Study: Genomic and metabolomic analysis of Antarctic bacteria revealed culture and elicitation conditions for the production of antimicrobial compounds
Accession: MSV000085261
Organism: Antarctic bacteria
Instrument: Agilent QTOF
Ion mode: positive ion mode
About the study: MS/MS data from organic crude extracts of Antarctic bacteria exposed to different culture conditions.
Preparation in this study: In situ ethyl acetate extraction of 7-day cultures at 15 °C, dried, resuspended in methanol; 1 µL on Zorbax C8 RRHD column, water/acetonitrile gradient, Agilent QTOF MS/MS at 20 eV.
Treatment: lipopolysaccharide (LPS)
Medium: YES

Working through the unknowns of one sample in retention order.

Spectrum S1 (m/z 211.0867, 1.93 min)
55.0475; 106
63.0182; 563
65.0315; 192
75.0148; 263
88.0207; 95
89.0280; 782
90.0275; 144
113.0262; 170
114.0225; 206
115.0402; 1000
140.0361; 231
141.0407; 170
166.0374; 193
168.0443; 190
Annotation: Best ion formula, uncertain: C13H11N2O+. This scan alone may not settle the call. Much of the strong signal is not assigned to this ion.

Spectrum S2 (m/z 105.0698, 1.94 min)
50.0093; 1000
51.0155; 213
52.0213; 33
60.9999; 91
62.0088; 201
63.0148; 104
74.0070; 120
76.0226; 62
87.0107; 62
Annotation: Composition C8H9+; not identified further. Much of the strong signal is not assigned to this ion.

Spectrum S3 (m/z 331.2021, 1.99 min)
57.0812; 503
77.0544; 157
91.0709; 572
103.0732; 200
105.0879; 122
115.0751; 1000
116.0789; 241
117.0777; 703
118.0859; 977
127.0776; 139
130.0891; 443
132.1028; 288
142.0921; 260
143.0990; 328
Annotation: Small ions: 132.1028 C6H14NO2+, 118.0859 C5H12NO2+.

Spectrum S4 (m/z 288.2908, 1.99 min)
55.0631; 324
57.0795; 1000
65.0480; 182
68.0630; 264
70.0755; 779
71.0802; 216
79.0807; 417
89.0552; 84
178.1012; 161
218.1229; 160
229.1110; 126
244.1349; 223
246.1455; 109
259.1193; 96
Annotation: Best ion formula, uncertain: C17H38NO2+. This scan alone may not settle the call. Much of the strong signal is not assigned to this ion.

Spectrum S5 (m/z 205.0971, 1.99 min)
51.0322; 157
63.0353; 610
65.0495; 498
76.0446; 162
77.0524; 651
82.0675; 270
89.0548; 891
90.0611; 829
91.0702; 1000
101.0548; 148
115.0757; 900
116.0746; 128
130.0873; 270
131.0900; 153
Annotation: Small ions: 130.0873 C6H12NO2+.

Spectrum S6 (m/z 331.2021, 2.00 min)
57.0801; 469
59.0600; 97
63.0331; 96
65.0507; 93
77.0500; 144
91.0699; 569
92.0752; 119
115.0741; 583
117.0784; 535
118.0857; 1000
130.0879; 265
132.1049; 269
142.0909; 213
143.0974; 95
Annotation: Small ions: 118.0857 C5H12NO2+, 59.0600 C2H7N2+.

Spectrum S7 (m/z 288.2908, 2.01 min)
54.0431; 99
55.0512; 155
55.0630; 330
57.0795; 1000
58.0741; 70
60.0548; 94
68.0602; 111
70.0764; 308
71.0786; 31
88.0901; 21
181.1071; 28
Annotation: Best ion formula, uncertain: C17H38NO2+. This scan alone may not settle the call. Much of the strong signal is not assigned to this ion.

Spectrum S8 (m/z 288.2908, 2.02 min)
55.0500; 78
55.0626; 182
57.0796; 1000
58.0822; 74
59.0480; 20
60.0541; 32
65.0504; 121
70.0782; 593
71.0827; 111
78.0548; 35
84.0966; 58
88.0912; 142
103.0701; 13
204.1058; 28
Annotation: Best ion formula, uncertain: C17H38NO2+. This scan alone may not settle the call. Much of the strong signal is not assigned to this ion.

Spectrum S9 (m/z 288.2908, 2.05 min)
55.0539; 346 [C4H7+]
56.0477; 53 [C3H6N+]
57.0697; 256 [C4H9+]
58.0638; 81 [C3H8N+]
59.0668; 20
68.0482; 240 [C4H6N+]
70.0651; 1000 [C4H8N+]
102.0889; 53
147.0537; 48
251.9297; 27
Annotation: Best ion formula, uncertain: C17H38NO2+.
Candidates for C17H34O2 [M+NH4]+, with the chance of each: Isopropyl myristate, CCCCCCCCCCCCCC(=O)OC(C)C, p=14%; Ethyl pentadecanoate, CCCCCCCCCCCCCCC(=O)OCC, p=3%; other, p=83%

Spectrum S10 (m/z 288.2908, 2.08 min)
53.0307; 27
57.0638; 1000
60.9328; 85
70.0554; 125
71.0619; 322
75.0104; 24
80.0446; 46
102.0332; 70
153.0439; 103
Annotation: Best ion formula, uncertain: C17H38NO2+. This scan alone may not settle the call. Much of the strong signal is not assigned to this ion.

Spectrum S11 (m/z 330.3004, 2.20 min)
57.0689; 276 [C4H9+]
58.0645; 404 [C3H8N+]
58.0719; 225
69.0692; 205 [C5H9+]
70.0660; 544 [C4H8N+]
71.0677; 76
77.0352; 176
87.0439; 1000 [C4H7O2+]
88.0496; 182
133.0708; 201
144.0790; 101
154.0751; 74
190.0721; 154
227.0658; 240
Annotation: Best ion formula, uncertain: C19H40NO3+.

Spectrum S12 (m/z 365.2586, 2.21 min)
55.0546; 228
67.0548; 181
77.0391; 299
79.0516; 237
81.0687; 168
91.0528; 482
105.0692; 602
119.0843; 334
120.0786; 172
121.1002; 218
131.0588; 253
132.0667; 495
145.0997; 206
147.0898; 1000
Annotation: Small ions: 77.0391 C6H5+, 67.0548 C5H7+, 55.0546 C4H7+.

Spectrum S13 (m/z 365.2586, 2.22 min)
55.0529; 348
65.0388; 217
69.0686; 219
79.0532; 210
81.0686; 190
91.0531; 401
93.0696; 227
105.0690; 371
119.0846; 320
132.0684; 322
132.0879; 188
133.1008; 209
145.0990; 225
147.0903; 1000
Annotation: Small ions: 69.0686 C5H9+, 65.0388 C5H5+, 55.0529 C4H7+.

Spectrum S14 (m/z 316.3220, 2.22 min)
53.0397; 92 [C4H5+]
55.0562; 220
57.0694; 1000 [C4H9+]
58.0725; 265
68.0476; 97
70.0631; 637
91.0524; 54
102.0855; 84
106.0850; 149
285.1001; 92
Annotation: Composition C19H42NO2+; not identified further. This scan alone may not settle the call.
Candidates for C19H38O2 [M+NH4]+, with the chance of each: FA 19:0, CCCCCCCCCCCCCCCCCCC(=O)O, p=15%; pristanate, CC(C)CCCC(C)CCCC(C)CCCC(C)C(=O)O, p=3%; other, p=82%

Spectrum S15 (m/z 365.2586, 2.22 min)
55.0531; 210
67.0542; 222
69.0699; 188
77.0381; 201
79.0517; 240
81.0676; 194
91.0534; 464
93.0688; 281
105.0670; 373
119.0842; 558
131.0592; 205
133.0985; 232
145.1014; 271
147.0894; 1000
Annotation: Small ions: 145.1014 C11H13+, 69.0699 C5H9+, 67.0542 C5H7+, 55.0531 C4H7+.

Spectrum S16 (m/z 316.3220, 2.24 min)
55.0532; 74 [C4H7+]
57.0697; 1000 [C4H9+]
58.0624; 101
58.0718; 127
68.0508; 35
70.0649; 579 [C4H8N+]
88.0770; 167 [C4H10NO+]
91.0542; 247
174.1104; 87
Annotation: Tentatively 2-[2-hydroxyethyl(pentadecyl)amino]ethanol, CCCCCCCCCCCCCCCN(CCO)CCO or a related isomer (C19H41NO2, [M+H]+). Likely class: Organonitrogen compounds.
Candidates for C19H41NO2 [M+H]+, with the chance of each: 2-[2-hydroxyethyl(pentadecyl)amino]ethanol, CCCCCCCCCCCCCCCN(CCO)CCO, p=54%; other, p=46%

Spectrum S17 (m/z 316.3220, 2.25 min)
55.0426; 30
57.0694; 1000 [C4H9+]
58.0743; 151
61.0262; 32
62.0580; 76
70.0655; 786 [C4H8N+]
88.0754; 49 [C4H10NO+]
217.0868; 46
241.0827; 31
Annotation: Tentatively 2-[2-hydroxyethyl(pentadecyl)amino]ethanol, CCCCCCCCCCCCCCCN(CCO)CCO or a related isomer (C19H41NO2, [M+H]+). Likely class: Organonitrogen compounds.
Candidates for C19H41NO2 [M+H]+, with the chance of each: 2-[2-hydroxyethyl(pentadecyl)amino]ethanol, CCCCCCCCCCCCCCCN(CCO)CCO, p=55%; other, p=45%

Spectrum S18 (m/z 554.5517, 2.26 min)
55.0530; 70 [C4H7+]
57.0696; 1000 [C4H9+]
58.0634; 49
67.0536; 64 [C5H7+]
69.0686; 63 [C5H9+]
70.0641; 509
71.0860; 331 [C5H11+]
85.1007; 77 [C6H13+]
88.0755; 380
102.0889; 208
147.0869; 41
172.0411; 38
194.1081; 46
231.0993; 40
Annotation: Best ion formula, uncertain: C35H72NO3+.

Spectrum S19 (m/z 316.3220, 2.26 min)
53.0379; 38
55.0525; 153 [C4H7+]
56.0437; 82
57.0698; 1000 [C4H9+]
68.0500; 114 [C4H6N+]
70.0650; 978 [C4H8N+]
71.0672; 78
71.0856; 85 [C5H11+]
88.0745; 282 [C4H10NO+]
91.0533; 41
106.0824; 46
169.0774; 39
204.0406; 56
219.0781; 43
Annotation: Tentatively 2-[2-hydroxyethyl(pentadecyl)amino]ethanol, CCCCCCCCCCCCCCCN(CCO)CCO or a related isomer (C19H41NO2, [M+H]+).
Candidates for C19H41NO2 [M+H]+, with the chance of each: 2-[2-hydroxyethyl(pentadecyl)amino]ethanol, CCCCCCCCCCCCCCCN(CCO)CCO, p=54%; other, p=46%

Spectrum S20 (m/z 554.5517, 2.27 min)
55.0533; 121 [C4H7+]
57.0696; 1000 [C4H9+]
58.0740; 85
67.0545; 143 [C5H7+]
69.0702; 119 [C5H9+]
70.0648; 557
71.0861; 207 [C5H11+]
81.0689; 121 [C6H9+]
83.0849; 80 [C6H11+]
85.1001; 90 [C6H13+]
88.0754; 459
95.0851; 143 [C7H11+]
102.0917; 110
311.2979; 117
Annotation: Best ion formula, uncertain: C35H72NO3+.

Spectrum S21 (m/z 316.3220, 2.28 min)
53.0394; 31
55.0425; 47
55.0537; 288 [C4H7+]
56.0494; 42 [C3H6N+]
57.0696; 1000 [C4H9+]
58.0718; 83
68.0490; 131 [C4H6N+]
70.0645; 960 [C4H8N+]
71.0663; 94
77.0380; 25
88.0750; 176 [C4H10NO+]
105.0676; 28
151.0529; 25
289.9312; 15
Annotation: Tentatively 2-[2-hydroxyethyl(pentadecyl)amino]ethanol, CCCCCCCCCCCCCCCN(CCO)CCO or a related isomer (C19H41NO2, [M+H]+). Likely class: Organonitrogen compounds.
Candidates for C19H41NO2 [M+H]+, with the chance of each: 2-[2-hydroxyethyl(pentadecyl)amino]ethanol, CCCCCCCCCCCCCCCN(CCO)CCO, p=56%; other, p=44%

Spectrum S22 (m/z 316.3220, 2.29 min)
55.0406; 170
55.0535; 342 [C4H7+]
56.0484; 42 [C3H6N+]
57.0700; 1000 [C4H9+]
58.0645; 185 [C3H8N+]
60.0442; 57 [C2H6NO+]
68.0498; 17
70.0650; 836 [C4H8N+]
71.0601; 88
86.0603; 70 [C4H8NO+]
Annotation: Tentatively 2-[2-hydroxyethyl(pentadecyl)amino]ethanol, CCCCCCCCCCCCCCCN(CCO)CCO or a related isomer (C19H41NO2, [M+H]+).
Candidates for C19H41NO2 [M+H]+, with the chance of each: 2-[2-hydroxyethyl(pentadecyl)amino]ethanol, CCCCCCCCCCCCCCCN(CCO)CCO, p=55%; other, p=45%

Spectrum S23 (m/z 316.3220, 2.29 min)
53.0375; 50 [C4H5+]
55.0425; 96
55.0540; 273 [C4H7+]
56.0476; 65
57.0695; 909 [C4H9+]
58.0661; 81 [C3H8N+]
62.0589; 32
68.0490; 249 [C4H6N+]
69.0707; 46 [C5H9+]
70.0656; 1000 [C4H8N+]
71.0690; 26
88.0749; 234 [C4H10NO+]
106.0866; 26
187.7864; 33
Annotation: Tentatively 2-[2-hydroxyethyl(pentadecyl)amino]ethanol, CCCCCCCCCCCCCCCN(CCO)CCO or a related isomer (C19H41NO2, [M+H]+). Likely class: Organonitrogen compounds.
Candidates for C19H41NO2 [M+H]+, with the chance of each: 2-[2-hydroxyethyl(pentadecyl)amino]ethanol, CCCCCCCCCCCCCCCN(CCO)CCO, p=55%; other, p=45%

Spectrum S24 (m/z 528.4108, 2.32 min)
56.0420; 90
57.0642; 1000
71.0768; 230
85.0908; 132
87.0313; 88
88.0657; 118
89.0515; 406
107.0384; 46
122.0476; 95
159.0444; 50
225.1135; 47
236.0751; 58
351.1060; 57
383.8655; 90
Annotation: Best ion formula, uncertain: C26H58NO9+. This scan alone may not settle the call. Much of the strong signal is not assigned to this ion.

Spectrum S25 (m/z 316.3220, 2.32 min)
54.0335; 131 [C3H4N+]
55.0413; 79
55.0527; 223 [C4H7+]
56.0481; 245 [C3H6N+]
57.0685; 999 [C4H9+]
59.0697; 175
60.0451; 95 [C2H6NO+]
68.0512; 66
70.0648; 1000 [C4H8N+]
71.0701; 110
88.9823; 84
89.0379; 95
174.8171; 67
285.1175; 61
Annotation: Tentatively 2-[2-hydroxyethyl(pentadecyl)amino]ethanol, CCCCCCCCCCCCCCCN(CCO)CCO or a related isomer (C19H41NO2, [M+H]+). Likely class: Organonitrogen compounds.
Candidates for C19H41NO2 [M+H]+, with the chance of each: 2-[2-hydroxyethyl(pentadecyl)amino]ethanol, CCCCCCCCCCCCCCCN(CCO)CCO, p=53%; other, p=47%

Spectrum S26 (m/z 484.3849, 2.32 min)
57.0698; 1000 [C4H9+]
58.0720; 52
69.0714; 59
70.0738; 59
71.0848; 131 [C5H11+]
83.0897; 29
86.0970; 86
89.0606; 262 [C4H9O2+]
131.0816; 70
134.0938; 31
147.0885; 74
290.0728; 32
345.3002; 34
472.8483; 34
Annotation: C24H54NO8+; most likely C24H50O8 as [M+NH4]+. No structure assigned. Likely class: Organooxygen compounds.
Candidates for C24H50O8 [M+NH4]+, with the chance of each: CCCCCCCCCCOCCOCCOCCOCCOCCOCCOCCO, p=50%; CC(C)CCCCCCCOCCOCCOCCOCCOCCOCCOCCO, p=5%; CCCCCCCCOCCOCCOCCOCCOCCOCCOCCOCC, p=4%; other, p=41%

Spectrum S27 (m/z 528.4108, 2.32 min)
55.0513; 120
57.0701; 1000 [C4H9+]
70.0650; 75
71.0854; 261 [C5H11+]
72.0882; 53
73.0657; 101 [C4H9O+]
85.1027; 43
89.0607; 377 [C4H9O2+]
90.0604; 170
130.0635; 87
144.0395; 57
198.1160; 103
223.9757; 82
340.0939; 68
Annotation: Tentatively CCCCCCCCCCOCCOCCOCCOCCOCCOCCOCCOCCO or a related isomer (C26H54O9, [M+NH4]+). Likely class: Organooxygen compounds.
Candidates for C26H54O9 [M+NH4]+, with the chance of each: CCCCCCCCCCOCCOCCOCCOCCOCCOCCOCCOCCO, p=60%; other, p=40%

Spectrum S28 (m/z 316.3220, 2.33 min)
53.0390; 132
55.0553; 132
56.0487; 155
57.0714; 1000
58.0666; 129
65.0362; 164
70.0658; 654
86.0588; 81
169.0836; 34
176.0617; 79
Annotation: Composition C19H42NO2+; not identified further. This scan alone may not settle the call.

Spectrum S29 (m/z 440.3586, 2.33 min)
55.0546; 159 [C4H7+]
57.0697; 1000 [C4H9+]
70.0709; 47
71.0847; 101 [C5H11+]
77.0360; 66
89.0559; 170
116.0507; 48
145.0853; 42 [C7H13O3+]
147.0889; 125
161.0719; 75
192.0087; 46
204.0902; 111
210.0381; 60
355.1139; 47
Annotation: C22H50NO7+; most likely C22H46O7 as [M+NH4]+. No structure assigned. Likely class: Organooxygen compounds.
Candidates for C22H46O7 [M+NH4]+, with the chance of each: CCCCCCCCCCOCCOCCOCCOCCOCCOCCO, p=50%; other, p=50%
